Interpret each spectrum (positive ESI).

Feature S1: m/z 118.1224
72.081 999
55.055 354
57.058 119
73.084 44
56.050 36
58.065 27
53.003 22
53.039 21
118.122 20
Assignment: Losses from the precursor: C2H6O to 72.081. Tentative formulas, best first: C6H16NO+ (92% of fragment height). Under C6H16NO+: main product ions: 72.081 C4H10N+, 55.055 C4H7+. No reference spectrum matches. Retention time: 84 s.

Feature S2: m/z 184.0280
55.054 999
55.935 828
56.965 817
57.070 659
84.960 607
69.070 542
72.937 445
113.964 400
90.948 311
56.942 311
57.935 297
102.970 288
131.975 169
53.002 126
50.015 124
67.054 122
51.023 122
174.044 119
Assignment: By mass alone: 67.054 C5H7+, 55.054 C4H7+, 51.023 C4H3+. No confident formula. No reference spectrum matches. Retention time: 199 s.

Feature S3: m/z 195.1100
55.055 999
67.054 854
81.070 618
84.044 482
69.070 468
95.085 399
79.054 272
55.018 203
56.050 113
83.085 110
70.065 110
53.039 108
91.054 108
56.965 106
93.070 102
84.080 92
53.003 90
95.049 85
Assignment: By mass alone: 95.085 C7H11+, 84.080 C5H10N+, 84.044 C4H6NO+, 83.085 C6H11+, 81.070 C6H9+, 70.065 C4H8N+, 69.070 C5H9+, 67.054 C5H7+, 56.050 C3H6N+, 55.055 C4H7+, 55.018 C3H3O+, 53.039 C4H5+. No confident formula. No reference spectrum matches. Retention time: 217 s.

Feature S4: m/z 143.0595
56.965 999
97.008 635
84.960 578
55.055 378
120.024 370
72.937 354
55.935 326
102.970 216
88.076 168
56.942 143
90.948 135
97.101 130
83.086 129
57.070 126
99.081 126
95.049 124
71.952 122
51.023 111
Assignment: By mass alone: 95.049 C6H7O+, 51.023 C4H3+. No confident formula. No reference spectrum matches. Retention time: 348 s.

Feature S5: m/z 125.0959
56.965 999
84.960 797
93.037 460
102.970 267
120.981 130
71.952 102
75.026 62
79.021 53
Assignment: Tentative composition C8H13O+. Another ion of the same compound would help confirm this. Some main peaks are unassigned, so the spectrum may be mixed. Retention time: 349 s.

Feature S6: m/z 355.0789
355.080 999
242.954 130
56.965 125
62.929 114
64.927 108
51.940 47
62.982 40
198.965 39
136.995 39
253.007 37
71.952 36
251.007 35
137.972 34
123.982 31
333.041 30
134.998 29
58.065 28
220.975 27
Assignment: By mass alone: 58.065 C3H8N+. No confident formula. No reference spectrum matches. Retention time: 455 s.

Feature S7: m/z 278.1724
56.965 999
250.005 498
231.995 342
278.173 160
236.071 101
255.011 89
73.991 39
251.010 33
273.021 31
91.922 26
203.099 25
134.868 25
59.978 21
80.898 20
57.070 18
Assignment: Ion formula C14H25NNaO3+; adduct and structure open. Another ion of the same compound would help confirm this. Some main peaks are unassigned, so the spectrum may be mixed. Retention time: 566 s.

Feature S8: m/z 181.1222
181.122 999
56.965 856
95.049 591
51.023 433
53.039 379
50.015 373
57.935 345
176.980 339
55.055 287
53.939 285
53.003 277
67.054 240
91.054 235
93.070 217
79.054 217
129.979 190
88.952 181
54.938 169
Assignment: Ion formula C11H17O2+; adduct and structure open. Retention time: 573 s.
Peak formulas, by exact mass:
50.015 C4H2+•
51.023 C4H3+
53.003 C3HO+
53.039 C4H5+
55.055 C4H7+
67.054 C5H7+
79.054 C6H7+
91.054 C7H7+ (loss of C4H10O2)
93.070 C7H9+ (loss of C4H8O2)
95.049 C6H7O+ (loss of C5H10O)
181.122 C11H17O2+ (precursor)

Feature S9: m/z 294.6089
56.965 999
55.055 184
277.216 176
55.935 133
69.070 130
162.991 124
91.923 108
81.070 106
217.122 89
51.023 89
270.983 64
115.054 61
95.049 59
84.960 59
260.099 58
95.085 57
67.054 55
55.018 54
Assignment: By mass alone: 81.070 C6H9+, 69.070 C5H9+, 67.054 C5H7+, 55.055 C4H7+, 55.018 C3H3O+, 51.023 C4H3+. No confident formula. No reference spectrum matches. Retention time: 614 s.

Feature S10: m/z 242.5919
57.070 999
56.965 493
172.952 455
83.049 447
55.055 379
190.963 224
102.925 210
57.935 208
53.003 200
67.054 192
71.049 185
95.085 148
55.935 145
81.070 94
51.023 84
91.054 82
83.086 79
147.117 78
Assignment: No confident formula. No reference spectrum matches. Retention time: 653 s.

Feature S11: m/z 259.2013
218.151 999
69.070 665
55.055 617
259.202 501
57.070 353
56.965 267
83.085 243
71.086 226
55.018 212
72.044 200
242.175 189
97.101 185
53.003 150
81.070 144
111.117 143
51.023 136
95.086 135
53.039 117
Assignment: Tentative composition C13H27N2O3+. Retention time: 664 s.
Peak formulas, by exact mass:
51.023 C4H3+
53.003 C3HO+
53.039 C4H5+
55.018 C3H3O+
55.055 C4H7+
57.070 C4H9+
69.070 C5H9+
71.086 C5H11+
72.044 C3H6NO+
81.070 C6H9+
83.085 C6H11+
95.086 C7H11+
97.101 C7H13+
111.117 C8H15+
242.175 C13H24NO3+ (loss of NH3)
259.202 C13H27N2O3+ (precursor)

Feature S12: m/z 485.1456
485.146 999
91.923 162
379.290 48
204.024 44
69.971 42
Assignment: Tentative composition C20H32NaO8P2+. Another ion of the same compound would help confirm this. Retention time: 696 s.

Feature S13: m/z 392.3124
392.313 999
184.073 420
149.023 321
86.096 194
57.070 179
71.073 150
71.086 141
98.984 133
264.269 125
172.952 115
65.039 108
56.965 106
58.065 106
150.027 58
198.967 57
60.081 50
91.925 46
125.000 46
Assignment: By mass alone: 86.096 C5H12N+, 71.086 C5H11+, 65.039 C5H5+, 60.081 C3H10N+, 58.065 C3H8N+, 57.070 C4H9+. No confident formula. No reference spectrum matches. Retention time: 699 s.

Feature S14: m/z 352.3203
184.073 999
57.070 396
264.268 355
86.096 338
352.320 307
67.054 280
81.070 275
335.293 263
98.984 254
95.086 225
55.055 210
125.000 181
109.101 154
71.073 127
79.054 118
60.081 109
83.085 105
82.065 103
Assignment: By mass alone: 109.101 C8H13+, 95.086 C7H11+, 86.096 C5H12N+, 83.085 C6H11+, 82.065 C5H8N+, 81.070 C6H9+, 79.054 C6H7+, 67.054 C5H7+, 60.081 C3H10N+, 57.070 C4H9+, 55.055 C4H7+. No confident formula. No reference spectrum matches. Retention time: 699 s.

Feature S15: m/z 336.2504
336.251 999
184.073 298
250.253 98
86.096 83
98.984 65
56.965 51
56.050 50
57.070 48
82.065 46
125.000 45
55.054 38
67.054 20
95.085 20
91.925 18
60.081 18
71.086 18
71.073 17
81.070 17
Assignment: By mass alone: 95.085 C7H11+, 86.096 C5H12N+, 82.065 C5H8N+, 81.070 C6H9+, 71.086 C5H11+, 67.054 C5H7+, 60.081 C3H10N+, 57.070 C4H9+, 56.050 C3H6N+, 55.054 C4H7+. No confident formula. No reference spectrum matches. Retention time: 701 s.

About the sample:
Organism: Homo sapiens
MS platform: Q Exactive
Run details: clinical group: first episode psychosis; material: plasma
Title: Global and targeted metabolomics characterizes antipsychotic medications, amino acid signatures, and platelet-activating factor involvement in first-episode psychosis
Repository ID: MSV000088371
